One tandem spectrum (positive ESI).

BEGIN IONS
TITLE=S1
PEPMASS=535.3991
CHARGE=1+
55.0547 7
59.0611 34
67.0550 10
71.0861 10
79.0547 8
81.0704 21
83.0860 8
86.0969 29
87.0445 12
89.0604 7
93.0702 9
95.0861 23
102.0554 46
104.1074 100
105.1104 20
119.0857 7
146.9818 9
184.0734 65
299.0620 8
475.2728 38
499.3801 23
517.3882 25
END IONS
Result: Neutral losses: 2 H2O to 499.3801. Small ions: 119.0857 C9H11+, 104.1074 C5H14NO+, 102.0554 C4H8NO2+, 95.0861 C7H11+, 93.0702 C7H9+, 89.0604 C4H9O2+, 87.0445 C4H7O2+, 86.0969 C5H12N+, 83.0860 C6H11+, 81.0704 C6H9+, 79.0547 C6H7+, 71.0861 C5H11+, 59.0611 C2H7N2+, 55.0547 C4H7+. Commonly read as 104.1074 (choline), though other structures fit. No formula scored well. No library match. Elutes at 266 s.

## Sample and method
Organism or sample type: Homo sapiens
Acquired on: Q-Exactive MS
Study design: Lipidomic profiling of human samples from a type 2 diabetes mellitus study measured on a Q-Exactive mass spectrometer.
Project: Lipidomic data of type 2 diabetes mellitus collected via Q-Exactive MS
